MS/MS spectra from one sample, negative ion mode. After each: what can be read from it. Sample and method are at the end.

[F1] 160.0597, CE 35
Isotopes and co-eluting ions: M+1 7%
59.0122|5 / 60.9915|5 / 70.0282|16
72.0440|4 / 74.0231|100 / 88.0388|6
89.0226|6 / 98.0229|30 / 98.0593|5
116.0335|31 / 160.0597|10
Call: Likely N-acetyl-threonine, CC(=O)NC(C(=O)O)C(C)O (C6H11NO4, [M-H]-). Some main peaks are unassigned, so the spectrum may be mixed. tR 3.8 min.

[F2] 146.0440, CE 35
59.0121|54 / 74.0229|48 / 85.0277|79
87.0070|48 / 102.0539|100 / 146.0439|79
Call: Best ion formula, uncertain: C5H8NO4-. Possibly formed in the source. The spectrum may be mixed. tR 3.8 min.

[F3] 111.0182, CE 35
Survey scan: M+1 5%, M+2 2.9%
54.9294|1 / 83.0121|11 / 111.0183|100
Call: Likely inorganic or metal-containing ion. A better scan would help confirm this. tR 3.9 min.

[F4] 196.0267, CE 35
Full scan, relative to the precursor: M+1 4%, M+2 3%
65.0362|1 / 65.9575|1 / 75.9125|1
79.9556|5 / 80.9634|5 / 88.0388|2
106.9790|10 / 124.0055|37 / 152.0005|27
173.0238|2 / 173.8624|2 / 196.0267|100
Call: C5H10NO5S-; most likely C5H11NO5S as [M-H]-. No structure assigned. tR 3.9 min.

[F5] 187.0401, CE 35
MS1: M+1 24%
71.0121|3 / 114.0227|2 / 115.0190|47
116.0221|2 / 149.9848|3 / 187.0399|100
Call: Tentative formulas, best first: C11H7O3- (47% of fragment height). Top candidate: [M-H]- of C11H8O3. tR 4.0 min.

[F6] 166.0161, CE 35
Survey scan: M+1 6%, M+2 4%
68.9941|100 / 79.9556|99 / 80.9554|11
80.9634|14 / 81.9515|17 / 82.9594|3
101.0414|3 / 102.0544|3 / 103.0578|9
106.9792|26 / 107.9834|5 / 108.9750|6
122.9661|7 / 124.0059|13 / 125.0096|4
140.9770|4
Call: Likely inorganic or metal-containing ion. tR 4.1 min.

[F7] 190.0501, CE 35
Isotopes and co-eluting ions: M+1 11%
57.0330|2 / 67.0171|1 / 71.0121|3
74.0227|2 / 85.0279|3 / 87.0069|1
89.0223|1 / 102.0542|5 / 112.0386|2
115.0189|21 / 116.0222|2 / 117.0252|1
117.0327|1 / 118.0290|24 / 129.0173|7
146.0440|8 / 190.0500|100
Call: C10H8NO3-; most likely C10H9NO3 as [M-H]-. No structure assigned. tR 4.1 min.
Assigned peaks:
- 118.0290 = C7H4NO-
- 190.0500 = precursor

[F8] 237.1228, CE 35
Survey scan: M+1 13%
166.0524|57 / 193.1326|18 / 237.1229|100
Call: Best ion formula, uncertain: C12H17N2O3-. A better scan would help confirm this. tR 4.1 min.

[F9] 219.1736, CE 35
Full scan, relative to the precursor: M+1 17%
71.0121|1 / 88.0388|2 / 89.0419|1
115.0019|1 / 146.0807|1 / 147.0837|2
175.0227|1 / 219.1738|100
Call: The ion is C15H23O-. A better scan would help confirm this. tR 4.1 min.

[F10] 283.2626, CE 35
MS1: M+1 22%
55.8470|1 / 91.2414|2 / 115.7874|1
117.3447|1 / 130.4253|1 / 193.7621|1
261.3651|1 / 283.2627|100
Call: Best ion formula, uncertain: C18H35O2-. A better scan would help confirm this. tR 4.2 min.

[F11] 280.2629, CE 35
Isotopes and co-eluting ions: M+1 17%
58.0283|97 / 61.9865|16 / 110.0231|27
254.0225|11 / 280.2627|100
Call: The ion is C18H34NO-. A better scan would help confirm this. Some main peaks are unassigned, so the spectrum may be mixed. tR 4.2 min.

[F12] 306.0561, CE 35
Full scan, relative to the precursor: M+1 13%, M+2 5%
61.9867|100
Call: Likely inorganic or metal-containing ion. A better scan would help confirm this. tR 4.2 min.

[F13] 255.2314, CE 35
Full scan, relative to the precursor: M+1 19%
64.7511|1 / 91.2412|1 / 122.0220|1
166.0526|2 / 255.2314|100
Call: Best ion formula, uncertain: C16H31O2-. A better scan would help confirm this. tR 4.2 min.

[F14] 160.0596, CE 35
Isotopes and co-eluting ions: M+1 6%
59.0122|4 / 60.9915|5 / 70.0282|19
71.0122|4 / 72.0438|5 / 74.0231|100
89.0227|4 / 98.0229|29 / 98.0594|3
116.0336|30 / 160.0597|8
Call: Likely N-acetyl-threonine, CC(=O)NC(C(=O)O)C(C)O (C6H11NO4, [M-H]-). Some main peaks are unassigned, so the spectrum may be mixed. tR 4.2 min.

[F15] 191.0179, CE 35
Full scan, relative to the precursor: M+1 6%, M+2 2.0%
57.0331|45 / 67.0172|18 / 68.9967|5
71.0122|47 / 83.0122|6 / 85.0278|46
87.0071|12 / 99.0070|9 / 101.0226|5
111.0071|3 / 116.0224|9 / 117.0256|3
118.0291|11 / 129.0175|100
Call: The ion is C6H7O7-. Some main peaks are unassigned, so the spectrum may be mixed. tR 4.3 min.

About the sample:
Source: Mus musculus
Mass spectrometer: Thermo Q Exactive Orbitrap
Preparation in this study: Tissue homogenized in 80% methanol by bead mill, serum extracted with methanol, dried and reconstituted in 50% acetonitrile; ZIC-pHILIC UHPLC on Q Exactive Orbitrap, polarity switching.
Run details: health: normal pregnancy (euglycemic); treatment: 13C-glucose infusion of dam for 3 hours; material: fetal brain; genotype: wild type dam; time: embryonic day 18
Data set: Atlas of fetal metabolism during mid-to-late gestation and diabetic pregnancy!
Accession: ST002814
